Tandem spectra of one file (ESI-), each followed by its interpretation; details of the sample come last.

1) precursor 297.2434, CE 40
# intense [above 50% of base peak]
59.0138 [C2H3O2-]; 297.2436 [C18H33O3- precursor]
# faint [below 15%]
251.2382
C18H33O3-; most likely C18H34O3 as [M-H]-. No structure assigned. Observed at 9.7 min.

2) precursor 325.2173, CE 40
# intense [above 50% of base peak]
281.2275 [C21H29- loss of CO2]
# moderate [15-50%]
227.1805 [C17H23- loss of C5H6O2]; 325.2173 [C22H29O2- precursor]
# faint [below 15%]
50.0213; 50.0773; 59.0137 [C2H3O2-]; 107.0865 [C8H11-]; 121.1027 [C9H13-]; 133.1026 [C10H13-]; 175.1500 [C13H19-]; 183.0123; 189.1651 [C14H21-]; 266.7740; 307.0007
C22H29O2-; most likely C22H30O2 as [M-H]-. No structure assigned. Observed at 9.7 min.

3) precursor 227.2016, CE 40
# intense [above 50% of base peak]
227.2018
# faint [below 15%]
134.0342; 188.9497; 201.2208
Ion formula C14H27O2-; adduct and structure open. Observed at 9.8 min.

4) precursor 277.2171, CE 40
# intense [above 50% of base peak]
277.2173 [C18H29O2- precursor]
# faint [below 15%]
59.0137 [C2H3O2-]; 233.2271 [C17H29- loss of CO2]
C18H29O2-; most likely C18H30O2 as [M-H]-. No structure assigned. Observed at 9.8 min.

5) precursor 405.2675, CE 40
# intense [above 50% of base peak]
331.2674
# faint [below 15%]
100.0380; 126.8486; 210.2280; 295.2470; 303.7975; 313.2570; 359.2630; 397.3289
Neutral losses: C2H2O3 to 331.2674. Candidate ion formulas, none certain: C21H41O5S- (score 0.43, explains 68%). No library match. Observed at 9.9 min.

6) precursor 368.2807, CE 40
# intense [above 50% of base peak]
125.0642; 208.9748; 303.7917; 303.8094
Tentative composition C21H38NO4-. Much of the strong signal is not assigned to this ion. Observed at 9.9 min.

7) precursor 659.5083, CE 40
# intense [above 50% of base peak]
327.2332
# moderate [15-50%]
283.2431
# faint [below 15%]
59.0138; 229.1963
Candidate ion formulas, none certain: C37H71O9- (score 0.60, explains 95%). The first would be C37H72O9 as [M-H]-. Assuming C37H71O9-: peaks explained: 327.2332 C22H31O2-, 283.2431 C21H31-, 229.1963 C17H25-, 59.0138 C2H3O2-. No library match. Observed at 9.9 min.

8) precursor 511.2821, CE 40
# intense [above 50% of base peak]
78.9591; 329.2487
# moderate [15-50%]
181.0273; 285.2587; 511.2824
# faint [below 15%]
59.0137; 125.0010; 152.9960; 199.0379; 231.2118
Candidate ion formulas, none certain: C27H44O7P- (score 0.87, explains 78%). The first would be C27H45O7P as [M-H]-. Assuming C27H44O7P-: fragment formulas: 329.2487 C22H33O2-, 285.2587 C21H33-, 231.2118 C17H27-, 199.0379 C5H12O6P-, 181.0273 C5H10O5P-, 152.9960 C3H6O5P-, 125.0010 C2H6O4P-, 78.9591 O3P-, 59.0137 C2H3O2-. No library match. Observed at 9.9 min.

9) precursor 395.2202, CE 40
# intense [above 50% of base peak]
327.2332 [C22H31O2- loss of CHNaO2]
# moderate [15-50%]
59.0138 [C2H3O2-]; 283.2431 [C21H31-]; 395.2206 [C23H32NaO4- precursor]
# faint [below 15%]
121.1026; 191.1809; 229.1962 [C17H25-]; 392.3646
C23H32NaO4-; most likely C22H32O2 as [M-H+HCOONa]-. No structure assigned. Another ion of the same compound would help confirm this. Observed at 9.9 min.

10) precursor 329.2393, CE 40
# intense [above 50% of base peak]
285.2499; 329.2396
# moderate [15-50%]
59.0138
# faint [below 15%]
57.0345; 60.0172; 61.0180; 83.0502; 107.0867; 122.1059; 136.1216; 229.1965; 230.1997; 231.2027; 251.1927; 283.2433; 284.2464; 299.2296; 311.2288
Tentative composition C22H31O2-. What was isolated is the M+2 isotope of that ion. Observed at 10.0 min.

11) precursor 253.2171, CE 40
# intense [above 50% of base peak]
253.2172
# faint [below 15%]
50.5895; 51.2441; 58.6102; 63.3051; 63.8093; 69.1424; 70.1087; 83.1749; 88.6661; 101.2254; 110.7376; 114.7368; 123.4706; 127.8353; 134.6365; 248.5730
Ion formula C16H29O2-; adduct and structure open. A better scan would help confirm this. Observed at 10.0 min.

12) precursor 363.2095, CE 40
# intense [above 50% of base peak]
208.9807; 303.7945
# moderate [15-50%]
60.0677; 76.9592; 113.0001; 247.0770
Ion formula C22H32ClO2-; adduct and structure open. Another ion of the same compound would help confirm this. Much of the strong signal is not assigned to this ion. Observed at 10.0 min.

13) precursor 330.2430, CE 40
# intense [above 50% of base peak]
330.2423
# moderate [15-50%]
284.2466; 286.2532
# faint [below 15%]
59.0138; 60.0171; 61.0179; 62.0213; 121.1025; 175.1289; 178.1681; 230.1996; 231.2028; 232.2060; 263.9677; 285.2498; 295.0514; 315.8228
Neutral losses: CO2 to 286.2532. Formula: undetermined. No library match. Observed at 10.0 min.

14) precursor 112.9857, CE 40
# intense [above 50% of base peak]
68.9958 [CF3- loss of CO2]
# faint [below 15%]
64.0481; 66.7246
[M-H]- of C2HF3O2, probably Trifluoroacetic acid, O=C(O)C(F)(F)F. A better scan would help confirm this. Observed at 10.0 min.
Possible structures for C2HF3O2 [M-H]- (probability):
0.76 Trifluoroacetic acid, O=C(O)C(F)(F)F
0.24 none of these

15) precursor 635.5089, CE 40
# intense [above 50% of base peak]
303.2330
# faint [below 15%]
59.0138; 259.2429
Candidate ion formulas, none certain: C35H71O9- (score 0.58, explains 93%). Assuming C35H71O9-: fragments: 303.2330 C20H31O2-, 259.2429 C19H31-. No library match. Observed at 10.0 min.

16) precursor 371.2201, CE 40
# intense [above 50% of base peak]
303.2331 [C20H31O2- loss of CHNaO2]
# moderate [15-50%]
371.2207 [C21H32NaO4- precursor]
# faint [below 15%]
59.0139 [C2H3O2-]; 205.1963; 259.2432 [C19H31-]; 303.7942; 304.2359
Likely the lipid FA 20:4 (C20H32O2, [M-H+HCOONa]-). Another ion of the same compound would help confirm this. Observed at 10.0 min.

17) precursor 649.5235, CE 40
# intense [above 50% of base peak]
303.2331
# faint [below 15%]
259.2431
Candidate ion formulas, none certain: C36H73O9- (score 0.22, explains 52%). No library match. Observed at 10.0 min.

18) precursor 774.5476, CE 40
# intense [above 50% of base peak]
327.2332 [C22H31O2-]
# moderate [15-50%]
78.9591 [O3P-]; 283.2431 [C21H31-]; 464.3147 [C23H47NO6P-]; 774.5487 [C45H77NO7P- precursor]
# faint [below 15%]
59.0138 [C2H3O2-]; 140.0121 [C2H7NO4P-]; 163.0169; 196.0382 [C5H11NO5P-]; 229.1961 [C17H25-]; 267.2693 [C18H35O-]; 446.3041 [C23H45NO5P-]
Tentatively the lipid PE O-40:7 (C45H78NO7P, [M-H]-). Observed at 10.1 min.

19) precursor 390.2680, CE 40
# intense [above 50% of base peak]
390.2687 [C20H40NO4S- precursor]
# moderate [15-50%]
79.9574
# faint [below 15%]
80.9652 [HO3S-]; 106.9809 [C2H3O3S-]; 124.0075 [C2H6NO3S-]; 324.2903
[M-H]- of C20H41NO4S; a weak lead is Tau-C18:0, CCCCCCCCCCCCCCCCCC(=O)NCCS(=O)(=O)O or something close to it. Observed at 10.1 min.
Possible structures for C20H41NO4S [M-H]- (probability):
0.60 Tau-C18:0, CCCCCCCCCCCCCCCCCC(=O)NCCS(=O)(=O)O
0.40 none of these

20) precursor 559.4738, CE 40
# intense [above 50% of base peak]
279.2332 [C18H31O2-]
# faint [below 15%]
51.0276; 66.0372; 69.0555; 146.8720; 149.8087; 220.1957; 293.9690; 315.3920; 530.6535
Tentative composition C36H63O4-. Observed at 10.1 min.

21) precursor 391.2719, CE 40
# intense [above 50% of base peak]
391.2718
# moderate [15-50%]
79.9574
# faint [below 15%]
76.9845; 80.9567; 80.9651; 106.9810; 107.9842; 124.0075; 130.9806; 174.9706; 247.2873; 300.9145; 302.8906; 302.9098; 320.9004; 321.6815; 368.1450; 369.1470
[M-H]- of C20H41NO4S; a weak lead is Tau-C18:0, CCCCCCCCCCCCCCCCCC(=O)NCCS(=O)(=O)O or something close to it. What was isolated is the M+1 isotope of that ion. The spectrum may be mixed. Observed at 10.1 min.

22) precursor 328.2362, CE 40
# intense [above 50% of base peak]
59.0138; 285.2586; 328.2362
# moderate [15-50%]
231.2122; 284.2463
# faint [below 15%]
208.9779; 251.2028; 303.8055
Ion formula C22H31O2-; adduct and structure open. What was isolated is the M+1 isotope of that ion. Observed at 10.1 min.

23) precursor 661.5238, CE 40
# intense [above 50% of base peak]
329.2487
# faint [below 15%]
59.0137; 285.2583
Formula: undetermined. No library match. Observed at 10.1 min.

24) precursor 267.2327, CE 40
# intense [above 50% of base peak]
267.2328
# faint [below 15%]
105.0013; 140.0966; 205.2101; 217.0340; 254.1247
Tentative composition C17H31O2-. Observed at 10.2 min.

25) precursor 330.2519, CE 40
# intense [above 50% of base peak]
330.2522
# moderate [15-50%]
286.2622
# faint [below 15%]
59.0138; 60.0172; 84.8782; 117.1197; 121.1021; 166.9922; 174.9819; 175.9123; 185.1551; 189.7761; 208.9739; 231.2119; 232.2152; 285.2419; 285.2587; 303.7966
Ion formula C22H33O2-; adduct and structure open. What was isolated is the M+1 isotope of that ion. Observed at 10.2 min.

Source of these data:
Species: Homo sapiens
MS platform: Thermo Q Exactive HF-X Orbitrap
Preparation in this study: Cells extracted with methanol:acetonitrile:water (2:2:1), dried, reconstituted in 50% methanol; UPLC BEH C18, positive and negative ESI, Q Exactive HF-X, full scan 70-1050 m/z with data-dependent MS/MS.
Treatment: beta-glucan plus physiologic carbon sources
Material: monocytes (cultured cells)
Method: reversed phase C18, negative mode
Sample: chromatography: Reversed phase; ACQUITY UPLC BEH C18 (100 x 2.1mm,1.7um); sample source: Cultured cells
Dataset: Lactate activates trained immunity by fueling the tricarboxylic acid cycle and regulating histone lactylation
